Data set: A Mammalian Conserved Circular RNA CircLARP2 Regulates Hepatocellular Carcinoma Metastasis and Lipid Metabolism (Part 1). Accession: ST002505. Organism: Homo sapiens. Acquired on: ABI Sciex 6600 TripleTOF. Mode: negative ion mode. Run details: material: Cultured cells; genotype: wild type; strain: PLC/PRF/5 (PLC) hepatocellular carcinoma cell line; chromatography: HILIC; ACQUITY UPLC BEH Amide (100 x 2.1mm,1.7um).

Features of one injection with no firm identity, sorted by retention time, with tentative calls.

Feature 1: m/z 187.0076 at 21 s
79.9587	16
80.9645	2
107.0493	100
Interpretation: [M-H]- of C7H8O4S, probably p-Cresol sulfate, Cc1ccc(OS(=O)(=O)O)cc1. Class: Organic sulfuric acids and derivatives. (p = 0.74).
Peak assignments: 107.0493 = C7H7O- (*Oc1ccc(C)cc1)
Candidates for C7H8O4S [M-H]-, with the chance of each: 0.74 p-Cresol sulfate, Cc1ccc(OS(=O)(=O)O)cc1; 0.05 o-cresol sulfate, Cc1ccccc1OS(=O)(=O)O; 0.21 none of these

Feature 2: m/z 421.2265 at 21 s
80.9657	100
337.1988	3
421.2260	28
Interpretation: Tentatively Docusate, CCCCC(CC)COC(=O)CC(C(=O)OCC(CC)CCCC)S(=O)(=O)O (C20H38O7S, [M-H]-). Class: Fatty Acyls. (p = 0.52).
Peak assignments: 421.2260 = C20H37O7S- precursor; 80.9657 = HO3S-
Candidates for C20H38O7S [M-H]-, with the chance of each: 0.52 Docusate, CCCCC(CC)COC(=O)CC(C(=O)OCC(CC)CCCC)S(=O)(=O)O; 0.09 CC(COC(=O)CC(C(=O)OCC(C)CC(C)(C)C)S(=O)(=O)O)CC(C)(C)C; 0.08 1,4-dioctoxy-1,4-dioxobutane-2-sulfonic acid, CCCCCCCCOC(=O)CC(C(=O)OCCCCCCCC)S(=O)(=O)O; 0.05 1,4-di(octan-4-yloxy)-1,4-dioxobutane-2-sulfonic acid, CCCCC(CCC)OC(=O)CC(C(=O)OC(CCC)CCCC)S(=O)(=O)O; 0.04 1,4-di(octan-2-yloxy)-1,4-dioxobutane-2-sulfonic acid, CCCCCCC(C)OC(=O)CC(C(=O)OC(C)CCCCCC)S(=O)(=O)O; 0.22 none of these

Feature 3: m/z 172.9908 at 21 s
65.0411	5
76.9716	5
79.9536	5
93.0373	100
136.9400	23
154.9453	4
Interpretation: Composition C6H5O4S-; not identified further. A better scan would help confirm this. Much of the strong signal is not assigned to this ion.

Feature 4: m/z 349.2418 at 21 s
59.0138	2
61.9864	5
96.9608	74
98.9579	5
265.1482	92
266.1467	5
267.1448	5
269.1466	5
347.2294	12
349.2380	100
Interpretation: Formula candidates: C18H37O4S-, score 0.47. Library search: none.

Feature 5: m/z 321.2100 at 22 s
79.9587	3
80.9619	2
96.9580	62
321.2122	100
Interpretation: Tentative composition C16H33O4S-. This ion alone may not settle the call.

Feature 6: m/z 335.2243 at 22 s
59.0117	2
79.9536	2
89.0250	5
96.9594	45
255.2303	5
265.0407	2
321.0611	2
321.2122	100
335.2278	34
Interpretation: Tentative composition C17H35O4S-. This ion alone may not settle the call. (p = 0.76).
Peak assignments: 335.2278 = C17H35O4S- precursor; 321.2122 = C16H33O4S- (loss of CH2); 96.9594 = HO4S-; 89.0250 = C3H5O3-

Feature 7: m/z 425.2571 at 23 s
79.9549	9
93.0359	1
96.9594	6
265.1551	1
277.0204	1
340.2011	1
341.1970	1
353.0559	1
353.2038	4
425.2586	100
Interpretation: Composition C20H41O7S-; not identified further. A better scan would help confirm this.

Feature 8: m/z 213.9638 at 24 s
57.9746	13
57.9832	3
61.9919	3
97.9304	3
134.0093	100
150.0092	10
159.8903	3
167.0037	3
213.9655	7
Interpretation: Composition C7H4NO3S2-; not identified further. A better scan would help confirm this. Much of the strong signal is not assigned to this ion.

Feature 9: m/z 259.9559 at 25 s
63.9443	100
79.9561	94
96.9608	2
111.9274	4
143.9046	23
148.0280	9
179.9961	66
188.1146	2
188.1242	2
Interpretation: Reads as inorganic or metal-containing ion. (p = 0.80)

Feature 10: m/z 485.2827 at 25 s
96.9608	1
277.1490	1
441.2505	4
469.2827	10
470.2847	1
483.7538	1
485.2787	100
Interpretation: Tentative composition C22H45O9S-. This ion alone may not settle the call.

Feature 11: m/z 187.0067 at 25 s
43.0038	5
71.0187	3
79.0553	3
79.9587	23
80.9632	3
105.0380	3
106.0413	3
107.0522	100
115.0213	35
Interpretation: Tentative composition C7H7O4S-. The call may need more than this one scan. Much of the strong signal is not assigned to this ion.

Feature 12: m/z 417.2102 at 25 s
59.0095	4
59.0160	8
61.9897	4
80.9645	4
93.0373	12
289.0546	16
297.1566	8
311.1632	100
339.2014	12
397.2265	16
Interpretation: Formula candidates: C24H33O4S-, score 0.15. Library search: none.

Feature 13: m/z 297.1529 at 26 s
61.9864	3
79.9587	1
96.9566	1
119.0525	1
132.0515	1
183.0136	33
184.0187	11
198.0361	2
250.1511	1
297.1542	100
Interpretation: Composition C16H25O3S-; not identified further.

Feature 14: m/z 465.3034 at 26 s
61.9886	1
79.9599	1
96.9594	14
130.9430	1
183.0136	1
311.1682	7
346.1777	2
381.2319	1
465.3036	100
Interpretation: [M-H]- of C27H46O4S; a weak lead is cholesterol sulfate, CC(C)CCCC(C)C1CCC2C3CC=C4CC(OS(=O)(=O)O)CCC4(C)C3CCC12C or something close to it. Class: Steroids and steroid derivatives. (p = 0.63).
Peak assignments: 465.3036 = C27H45O4S- precursor; 311.1682 = C17H27O3S- (loss of C10H18O); 96.9594 = HO4S-
Candidates for C27H46O4S [M-H]-, with the chance of each: 0.27 CC(CCC(C)(C)C)C1CCC2C3CC=C4CC(OS(=O)(=O)O)CCC4(C)C3CCC12C; 0.18 CC(C)CCCC(C)C1CC2C3CC=C4CC(OS(=O)(=O)O)CCC4(C)C3CCC2(C)C1; 0.15 cholesterol sulfate, CC(C)CCCC(C)C1CCC2C3CC=C4CC(OS(=O)(=O)O)CCC4(C)C3CCC12C; 0.05 CC(C)CCCC(C)C1CCC2C3CC=C4CCCC(OS(=O)(=O)O)C4(C)C3CCC12C; 0.05 CC(C)CCCC(C)C1CCC2C3CC=C4C(OS(=O)(=O)O)CCCC4(C)C3CCC12C; 0.30 none of these

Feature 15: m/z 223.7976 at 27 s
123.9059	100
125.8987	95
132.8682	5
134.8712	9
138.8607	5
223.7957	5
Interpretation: Reads as inorganic or metal-containing ion. A better scan would help confirm this. (p = 0.78)

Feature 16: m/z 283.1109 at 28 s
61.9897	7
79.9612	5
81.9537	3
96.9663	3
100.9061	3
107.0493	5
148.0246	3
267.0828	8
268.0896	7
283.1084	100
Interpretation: Tentative composition C16H15N2O3-. A better scan would help confirm this.

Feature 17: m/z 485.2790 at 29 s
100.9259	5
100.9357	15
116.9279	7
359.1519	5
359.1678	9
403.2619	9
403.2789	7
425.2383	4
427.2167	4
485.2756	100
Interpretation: Tentative composition C22H45O9S-. This ion alone may not settle the call.

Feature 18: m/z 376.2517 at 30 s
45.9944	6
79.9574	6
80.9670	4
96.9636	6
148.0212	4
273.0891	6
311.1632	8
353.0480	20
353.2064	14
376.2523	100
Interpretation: Tentative composition C21H32N3O3-. What was isolated is the M+2 isotope of that ion.

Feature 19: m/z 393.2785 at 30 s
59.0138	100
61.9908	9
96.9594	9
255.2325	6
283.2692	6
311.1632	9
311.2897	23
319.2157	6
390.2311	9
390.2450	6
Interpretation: Low-mass fragments fit 59.0138 C2H3O2-. Formula candidates: C21H42ClO4-, score 0.15; C27H37O2-, score 0.09. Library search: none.

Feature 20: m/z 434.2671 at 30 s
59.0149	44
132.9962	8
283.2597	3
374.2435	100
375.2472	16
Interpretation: Tentative composition C23H36N3O5-. Class: Benzene and substituted derivatives. (p = 0.80).
Peak assignments: 374.2435 = C21H32N3O3- (loss of C2H4O2); 59.0149 = C2H3O2-

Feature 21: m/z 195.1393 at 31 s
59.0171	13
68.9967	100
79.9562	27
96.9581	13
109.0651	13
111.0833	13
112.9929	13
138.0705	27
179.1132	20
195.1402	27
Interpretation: C12H19O2-; most likely C12H20O2 as [M-H]-. No structure assigned. Much of the strong signal is not assigned to this ion.

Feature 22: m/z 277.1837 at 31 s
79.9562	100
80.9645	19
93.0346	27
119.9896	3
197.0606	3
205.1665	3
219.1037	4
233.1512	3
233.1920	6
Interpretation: Formula candidates: C14H29O3S-, score 0.23. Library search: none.

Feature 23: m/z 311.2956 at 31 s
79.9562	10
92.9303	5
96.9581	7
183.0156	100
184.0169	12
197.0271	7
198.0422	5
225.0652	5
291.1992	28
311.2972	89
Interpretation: Tentative composition C20H39O2-. The spectrum may be mixed.

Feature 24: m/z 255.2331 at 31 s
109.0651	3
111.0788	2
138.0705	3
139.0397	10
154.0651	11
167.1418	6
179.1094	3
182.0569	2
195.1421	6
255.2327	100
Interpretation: Composition C16H31O2-; not identified further. A better scan would help confirm this.

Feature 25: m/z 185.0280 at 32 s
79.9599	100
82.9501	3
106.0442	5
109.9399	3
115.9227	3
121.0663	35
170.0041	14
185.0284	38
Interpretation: C8H9O3S-; most likely C8H10O3S as [M-H]-. No structure assigned. Much of the strong signal is not assigned to this ion.

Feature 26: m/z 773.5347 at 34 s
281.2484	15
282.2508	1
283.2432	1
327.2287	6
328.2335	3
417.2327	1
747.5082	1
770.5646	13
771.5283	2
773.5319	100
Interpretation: C42H78O10P-; most likely C42H79O10P as [M-H]-. No structure assigned. Class: Glycerophospholipids. (p = 0.80).
Peak assignments: 327.2287 = C15H36O5P-; 283.2432 = C21H31-; 281.2484 = C18H33O2-

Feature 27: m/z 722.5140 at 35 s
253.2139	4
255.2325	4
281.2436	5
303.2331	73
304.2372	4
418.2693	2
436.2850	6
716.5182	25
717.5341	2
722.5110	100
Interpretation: C41H73NO7P-; most likely C41H74NO7P as [M-H]-. No structure assigned. Class: Glycerophospholipids. (p = 0.85).
Peak assignments: 722.5110 = C41H73NO7P- precursor; 436.2850 = C21H43NO6P-; 303.2331 = C20H31O2-; 255.2325 = C16H31O2-

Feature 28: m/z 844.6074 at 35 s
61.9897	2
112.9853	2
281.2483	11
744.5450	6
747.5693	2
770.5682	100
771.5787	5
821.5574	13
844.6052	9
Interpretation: Probably PC 36:2, C44H84NO8P, as [M+CH3COO]-. (p = 0.87).
Peak assignments: 844.6052 = C46H87NO10P- precursor; 770.5682 = C43H81NO8P- (loss of C3H6O2); 281.2483 = C18H33O2-

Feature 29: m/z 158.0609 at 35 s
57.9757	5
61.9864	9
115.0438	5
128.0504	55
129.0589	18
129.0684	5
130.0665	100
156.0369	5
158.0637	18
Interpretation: Tentatively Indole-3-acetaldehyde, O=CCc1c[nH]c2ccccc12 (C10H9NO, [M-H]-). (p = 0.57).
Peak assignments: 130.0665 = C9H8N- (loss of CO); 129.0589 = C9H7N-•; 128.0504 = C9H6N- (loss of CH2O)
Candidates for C10H9NO [M-H]-, with the chance of each: 0.57 Indole-3-acetaldehyde, O=CCc1c[nH]c2ccccc12; 0.43 none of these

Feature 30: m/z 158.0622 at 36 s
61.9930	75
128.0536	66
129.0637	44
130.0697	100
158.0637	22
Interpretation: Tentative composition C10H8NO-.
